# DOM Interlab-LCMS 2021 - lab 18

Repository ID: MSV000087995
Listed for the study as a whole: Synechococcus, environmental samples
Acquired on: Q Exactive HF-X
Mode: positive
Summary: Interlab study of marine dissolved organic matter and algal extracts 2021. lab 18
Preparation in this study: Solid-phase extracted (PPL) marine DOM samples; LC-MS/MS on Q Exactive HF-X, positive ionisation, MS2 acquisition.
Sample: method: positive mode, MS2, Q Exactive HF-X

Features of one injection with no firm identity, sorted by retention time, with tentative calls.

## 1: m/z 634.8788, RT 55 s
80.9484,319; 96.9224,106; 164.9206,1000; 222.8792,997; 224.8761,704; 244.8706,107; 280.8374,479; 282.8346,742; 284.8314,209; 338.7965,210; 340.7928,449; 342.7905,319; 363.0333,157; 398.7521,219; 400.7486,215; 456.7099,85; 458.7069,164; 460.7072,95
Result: Likely inorganic or metal-containing ion. Estimated probability 0.80.

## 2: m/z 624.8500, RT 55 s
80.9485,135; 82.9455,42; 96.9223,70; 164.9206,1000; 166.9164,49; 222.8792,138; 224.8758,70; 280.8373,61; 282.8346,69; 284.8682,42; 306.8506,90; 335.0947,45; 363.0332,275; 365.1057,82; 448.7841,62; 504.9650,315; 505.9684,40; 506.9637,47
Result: Likely inorganic or metal-containing ion. Estimated probability 0.65.

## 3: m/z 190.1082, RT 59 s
60.0451,176 <C2H6NO+>; 74.0607,525 <C3H8NO+>; 83.0497,234 <C5H7O+>; 84.0450,307 <C4H6NO+>; 98.0605,226 <C5H8NO+>; 110.0604,203 <C6H8NO+>; 111.0444,294 <C6H7O2+>; 112.0760,214 <C6H10NO+>; 116.0709,208 <C5H10NO2+>; 126.0552,195 <C6H8NO2+>; 126.0915,254 <C7H12NO+>; 128.0708,405 <C6H10NO2+>; 131.0704,224 <C6H11O3+>; 132.1020,236 <C6H14NO2+>; 160.0968,436 <C7H14NO3+>; 172.0969,452 <C8H14NO3+>; 188.0919,532; 190.1074,1000 <precursor>
Result: The ion is C8H16NO4+. Estimated probability 1.00.

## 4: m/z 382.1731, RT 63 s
84.0450,163 <C4H6NO+>; 85.0290,143 <C4H5O2+>; 98.0605,178 <C5H8NO+>; 100.0762,132 <C5H10NO+>; 110.0605,146 <C6H8NO+>; 111.0444,184 <C6H7O2+>; 126.0551,712 <C6H8NO2+>; 128.0708,133 <C6H10NO2+>; 138.0551,1000 <C7H8NO2+>; 144.0657,385 <C6H10NO3+>; 168.0656,467 <C8H10NO3+>; 186.0762,629 <C8H12NO4+>; 190.1075,252 <C8H16NO4+>; 204.0868,963 <C8H14NO5+>; 363.1191,179; 365.1003,142; 365.1335,137; 380.1683,267
Result: Tentatively alpha-Fucp-(1->3)-GlcpNAcOMe, COC1OC(CO)C(O)C(OC2OC(C)C(O)C(O)C2O)C1NC(C)=O or a related isomer (C15H27NO10, [M+H]+). Class: Organooxygen compounds. Estimated probability 0.50.

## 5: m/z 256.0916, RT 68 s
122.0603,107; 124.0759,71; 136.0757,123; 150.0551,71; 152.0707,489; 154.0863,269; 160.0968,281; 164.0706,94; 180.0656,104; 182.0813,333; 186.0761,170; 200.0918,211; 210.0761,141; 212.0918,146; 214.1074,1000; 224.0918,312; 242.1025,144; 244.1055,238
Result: Not annotated.

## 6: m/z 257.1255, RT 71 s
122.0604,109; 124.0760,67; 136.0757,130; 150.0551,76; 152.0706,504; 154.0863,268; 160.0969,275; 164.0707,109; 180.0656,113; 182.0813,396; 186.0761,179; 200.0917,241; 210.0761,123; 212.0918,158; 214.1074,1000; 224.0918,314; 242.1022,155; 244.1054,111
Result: Candidate ion formulas, none certain: C10H17N4O4+ 0.52. Top candidate: [M+H]+ of C10H16N4O4. Under C10H17N4O4+: fragments: 200.0917 C9H14NO4+, 186.0761 C8H12NO4+, 182.0813 C9H12NO3+, 180.0656 C9H10NO3+, 164.0707 C9H10NO2+, 160.0969 C7H14NO3+, 154.0863 C8H12NO2+, 152.0706 C8H10NO2+, 150.0551 C8H8NO2+, 136.0757 C8H10NO+, 124.0760 C7H10NO+, 122.0604 C7H8NO+.

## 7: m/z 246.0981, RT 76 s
110.0604,20 <C6H8NO+>; 122.0603,20 <C7H8NO+>; 126.0552,23 <C6H8NO2+>; 136.0760,31 <C8H10NO+>; 146.0813,46 <C6H12NO3+>; 152.0708,103 <C8H10NO2+>; 154.0863,39 <C8H12NO2+>; 168.0657,31 <C8H10NO3+>; 169.0974,19; 172.0607,27 <C7H10NO4+>; 182.0816,47 <C9H12NO3+>; 184.0845,31; 198.0763,39 <C9H12NO4+>; 200.0919,205 <C9H14NO4+>; 210.0763,62 <C10H12NO4+>; 228.0867,29 <C10H14NO5+>; 244.1052,25; 246.0974,1000 <precursor>
Result: [M+H]+ of C10H15NO6; best candidate, uncertain: Mycosporine glycine, COC1=C(NCC(=O)O)CC(O)(CO)CC1=O. Class: Carboxylic acids and derivatives. Estimated probability 0.51.
Possible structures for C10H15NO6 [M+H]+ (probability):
- 51% Mycosporine glycine, COC1=C(NCC(=O)O)CC(O)(CO)CC1=O
- 49% not listed

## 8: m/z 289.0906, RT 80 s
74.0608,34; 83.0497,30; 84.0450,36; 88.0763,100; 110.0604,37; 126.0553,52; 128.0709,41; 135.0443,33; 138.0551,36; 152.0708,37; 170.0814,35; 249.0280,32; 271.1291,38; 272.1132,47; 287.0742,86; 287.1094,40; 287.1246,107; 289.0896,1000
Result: Fragments with one fitting formula: 110.0604 C6H8NO+, 88.0763 C4H10NO+, 84.0450 C4H6NO+, 83.0497 C5H7O+, 74.0608 C3H8NO+. Often a marker: 84.0450 (glutamate or glutamine fragment); isomers are possible.

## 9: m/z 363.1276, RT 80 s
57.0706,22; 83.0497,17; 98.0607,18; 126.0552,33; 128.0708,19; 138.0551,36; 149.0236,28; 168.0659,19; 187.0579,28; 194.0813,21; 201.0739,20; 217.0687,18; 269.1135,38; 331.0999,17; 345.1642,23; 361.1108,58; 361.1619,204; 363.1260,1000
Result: Fragments with one fitting formula: 98.0607 C5H8NO+, 83.0497 C5H7O+, 57.0706 C4H9+.

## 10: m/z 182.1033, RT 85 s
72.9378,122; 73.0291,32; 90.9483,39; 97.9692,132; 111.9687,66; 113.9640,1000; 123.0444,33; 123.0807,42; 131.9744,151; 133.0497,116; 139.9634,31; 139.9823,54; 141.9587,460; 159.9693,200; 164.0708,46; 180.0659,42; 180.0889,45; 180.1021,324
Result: Best ion formula, uncertain: C6H16NO5+. Another ion of the same compound would help confirm this. Some main peaks are unassigned, so the spectrum may be mixed.

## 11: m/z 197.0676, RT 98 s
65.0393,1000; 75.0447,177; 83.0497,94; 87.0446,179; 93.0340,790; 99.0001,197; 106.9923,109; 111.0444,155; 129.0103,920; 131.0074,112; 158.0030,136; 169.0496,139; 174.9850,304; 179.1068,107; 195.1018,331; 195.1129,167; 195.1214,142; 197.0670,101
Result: Fragments with one fitting formula: 93.0340 C6H5O+, 87.0446 C4H7O2+, 75.0447 C3H7O2+, 65.0393 C5H5+.

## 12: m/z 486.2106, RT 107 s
146.0813,27; 149.0708,31; 160.0967,29; 163.0867,116 <C9H11N2O+>; 208.0845,95; 221.0922,41 <C11H13N2O3+>; 223.1079,1000 <C11H15N2O3+>; 224.1114,106; 227.1026,60 <C10H15N2O4+>; 241.1184,123 <C11H17N2O4+>; 246.0968,28; 259.1291,123 <C11H19N2O5+>; 386.1926,49 <C17H28N3O7+>; 450.1870,37; 453.1739,49; 468.1981,428 <C21H30N3O9+>; 469.2007,88; 486.2093,508 <precursor>
Result: Best ion formula, uncertain: C21H32N3O10+. Estimated probability 0.59.

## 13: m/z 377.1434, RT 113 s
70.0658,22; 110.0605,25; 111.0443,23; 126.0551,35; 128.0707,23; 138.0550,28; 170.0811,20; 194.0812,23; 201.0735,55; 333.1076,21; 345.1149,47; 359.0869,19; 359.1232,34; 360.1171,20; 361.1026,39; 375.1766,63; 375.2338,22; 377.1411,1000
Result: Precursor loses NH3 to 360.1171. Fragments with one fitting formula: 110.0605 C6H8NO+, 70.0658 C4H8N+. Often a marker: 70.0658 (proline immonium); isomers are possible.

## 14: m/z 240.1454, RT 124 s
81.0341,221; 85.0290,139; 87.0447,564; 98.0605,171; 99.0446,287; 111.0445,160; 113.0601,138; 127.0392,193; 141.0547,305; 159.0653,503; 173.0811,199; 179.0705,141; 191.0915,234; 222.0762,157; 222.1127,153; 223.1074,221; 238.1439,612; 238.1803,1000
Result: Unassigned.

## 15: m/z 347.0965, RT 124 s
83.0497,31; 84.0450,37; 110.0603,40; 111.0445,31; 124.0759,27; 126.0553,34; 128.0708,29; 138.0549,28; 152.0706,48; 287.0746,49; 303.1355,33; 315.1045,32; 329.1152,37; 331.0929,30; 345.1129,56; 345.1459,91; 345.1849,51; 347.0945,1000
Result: Precursor loses C2H4O2 to 287.0746. Fragments with one fitting formula: 111.0445 C6H7O2+, 84.0450 C4H6NO+, 83.0497 C5H7O+. Often a marker: 84.0450 (glutamate or glutamine fragment); isomers are possible.
